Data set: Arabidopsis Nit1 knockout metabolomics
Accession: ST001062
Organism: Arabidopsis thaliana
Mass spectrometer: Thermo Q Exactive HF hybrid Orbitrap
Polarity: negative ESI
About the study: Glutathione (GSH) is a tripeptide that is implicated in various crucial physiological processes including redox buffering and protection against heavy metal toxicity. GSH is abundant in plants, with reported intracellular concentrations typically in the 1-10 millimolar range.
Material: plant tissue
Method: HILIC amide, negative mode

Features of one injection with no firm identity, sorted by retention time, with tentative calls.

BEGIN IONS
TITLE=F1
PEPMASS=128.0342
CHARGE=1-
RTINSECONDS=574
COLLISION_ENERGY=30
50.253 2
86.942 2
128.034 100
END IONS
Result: Best ion formula, uncertain: C5H6NO3-. A better scan would help confirm this.

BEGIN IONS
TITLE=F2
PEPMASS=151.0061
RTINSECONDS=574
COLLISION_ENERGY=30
63.961 49
72.992 12 C2HO3-
76.969 38 CHO2S-
79.956 55
87.008 31 C3H3O3-
101.023 6 C4H5O3-
132.996 100 C4H5O3S-
136.015 7
151.006 89 C4H7O4S- (precursor)
END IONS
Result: Best ion formula, uncertain: C4H7O4S-.

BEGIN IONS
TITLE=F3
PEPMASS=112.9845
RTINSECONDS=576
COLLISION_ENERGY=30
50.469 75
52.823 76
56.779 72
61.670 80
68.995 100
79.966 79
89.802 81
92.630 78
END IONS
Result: Ion formula C2F3O2-; adduct and structure open. A better scan would help confirm this. Much of the strong signal is not assigned to this ion.

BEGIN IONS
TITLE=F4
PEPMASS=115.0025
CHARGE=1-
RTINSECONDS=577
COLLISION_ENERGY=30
51.603 4
69.304 4
71.013 100 C3H3O2-
102.165 4
115.002 8 C4H3O4- (precursor)
END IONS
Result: C4H3O4-; most likely C4H4O4 as [M-H]-. No structure assigned. A better scan would help confirm this.
Structure candidates for C4H4O4 [M-H]-, most likely first: 0.34 Fumaric acid, O=C(O)C=CC(=O)O; 0.66 none of these

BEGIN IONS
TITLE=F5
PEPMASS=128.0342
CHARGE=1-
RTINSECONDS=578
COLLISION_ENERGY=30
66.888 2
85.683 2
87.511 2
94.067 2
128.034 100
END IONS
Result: Best ion formula, uncertain: C5H6NO3-. A better scan would help confirm this.

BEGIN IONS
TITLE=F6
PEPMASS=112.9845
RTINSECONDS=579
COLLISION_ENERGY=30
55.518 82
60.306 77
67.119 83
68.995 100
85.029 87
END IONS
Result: Ion formula C2F3O2-; adduct and structure open. A better scan would help confirm this. Much of the strong signal is not assigned to this ion.

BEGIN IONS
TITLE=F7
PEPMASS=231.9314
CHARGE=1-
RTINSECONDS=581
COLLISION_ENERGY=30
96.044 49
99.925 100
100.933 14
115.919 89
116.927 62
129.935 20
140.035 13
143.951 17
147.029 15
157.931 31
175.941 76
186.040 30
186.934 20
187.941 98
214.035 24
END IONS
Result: Reads as inorganic or metal-containing ion.

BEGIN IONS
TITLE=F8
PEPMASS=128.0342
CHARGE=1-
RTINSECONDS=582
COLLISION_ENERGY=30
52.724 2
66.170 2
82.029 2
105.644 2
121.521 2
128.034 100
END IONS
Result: Best ion formula, uncertain: C5H6NO3-. A better scan would help confirm this.

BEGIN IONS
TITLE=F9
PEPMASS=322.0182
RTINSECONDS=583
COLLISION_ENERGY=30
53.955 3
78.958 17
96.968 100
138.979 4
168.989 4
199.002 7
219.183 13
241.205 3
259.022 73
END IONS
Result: No confident formula. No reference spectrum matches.

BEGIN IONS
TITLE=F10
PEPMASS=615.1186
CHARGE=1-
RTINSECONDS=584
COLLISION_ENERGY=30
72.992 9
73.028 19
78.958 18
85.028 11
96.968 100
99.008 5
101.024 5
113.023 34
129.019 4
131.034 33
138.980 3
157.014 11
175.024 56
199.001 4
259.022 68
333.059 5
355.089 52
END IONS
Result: Candidate ion formulas, none certain: C18H32O21P- (98% of fragment height); C19H28N4O17P- (100% of fragment height). Top candidate: [M-H]- of C18H33O21P. Assuming C18H32O21P-: assigned ions: 355.089 C16H20O7P-, 333.059 C16H13O8-, 259.022 C13H7O6-, 175.024 C6H7O6-, 157.014 C6H5O5-, 131.034 C5H7O4-, 113.023 C5H5O3-, 101.024 C4H5O3-, 99.008 C4H3O3-, 96.968 H2O4P-, 85.028 C4H5O2-, 78.958 O3P-, 73.028 C3H5O2-, 72.992 C2HO3-. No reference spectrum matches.

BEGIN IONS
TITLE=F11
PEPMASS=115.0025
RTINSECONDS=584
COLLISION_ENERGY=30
50.494 6
50.497 7
56.245 7
61.479 6
71.013 100 C3H3O2-
END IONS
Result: C4H3O4-; most likely C4H4O4 as [M-H]-. No structure assigned. A better scan would help confirm this.
Structure candidates for C4H4O4 [M-H]-, most likely first: 0.28 Fumaric acid, O=C(O)C=CC(=O)O; 0.03 3-hydroxy-4-oxobut-2-enoic acid, O=CC(O)=CC(=O)O; 0.69 none of these

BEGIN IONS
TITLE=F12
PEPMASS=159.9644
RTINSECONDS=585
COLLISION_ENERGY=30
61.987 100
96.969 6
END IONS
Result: Reads as salt cluster ion (H3NO7P-). A better scan would help confirm this.

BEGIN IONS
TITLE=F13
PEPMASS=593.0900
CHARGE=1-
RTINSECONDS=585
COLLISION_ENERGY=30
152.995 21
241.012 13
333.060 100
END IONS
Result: Candidate ion formulas, none certain: C22H26O17P- (88% of fragment height). Top candidate: [M-H]- of C22H27O17P. Assuming C22H26O17P-: fragment formulas: 333.060 C16H13O8-, 152.995 C3H6O5P-. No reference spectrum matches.

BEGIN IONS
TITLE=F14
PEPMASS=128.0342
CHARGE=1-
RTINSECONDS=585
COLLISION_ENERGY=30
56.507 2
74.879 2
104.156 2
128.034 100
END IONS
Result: Best ion formula, uncertain: C5H6NO3-. A better scan would help confirm this.

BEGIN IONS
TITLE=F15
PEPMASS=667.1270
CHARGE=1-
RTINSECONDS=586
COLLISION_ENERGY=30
152.995 22 C3H6O5P-
241.012 14
333.059 100 C16H13O8-
END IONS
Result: Best ion formula, uncertain: C18H37O22P2-.

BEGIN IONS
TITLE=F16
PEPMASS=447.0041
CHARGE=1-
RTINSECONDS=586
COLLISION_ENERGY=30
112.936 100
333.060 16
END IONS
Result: Reads as inorganic or metal-containing ion.

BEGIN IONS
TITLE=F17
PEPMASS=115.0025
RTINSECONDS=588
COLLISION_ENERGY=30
59.939 7
68.618 6
71.013 100 C3H3O2-
78.138 7
END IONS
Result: C4H3O4-; most likely C4H4O4 as [M-H]-. No structure assigned. A better scan would help confirm this.
Structure candidates for C4H4O4 [M-H]-, most likely first: 0.25 Fumaric acid, O=C(O)C=CC(=O)O; 0.03 2-methyl-3-oxooxirane-2-carboxylic acid, CC1(C(=O)O)OC1=O; 0.03 3-hydroxy-4-oxobut-2-enoic acid, O=CC(O)=CC(=O)O; 0.69 none of these

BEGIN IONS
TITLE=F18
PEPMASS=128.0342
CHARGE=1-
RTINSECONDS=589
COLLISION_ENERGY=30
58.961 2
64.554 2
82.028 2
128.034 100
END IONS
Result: Best ion formula, uncertain: C5H6NO3-. A better scan would help confirm this.

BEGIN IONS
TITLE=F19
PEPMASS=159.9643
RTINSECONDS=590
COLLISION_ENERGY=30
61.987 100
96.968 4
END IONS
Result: Reads as salt cluster ion (H3NO7P-). A better scan would help confirm this.
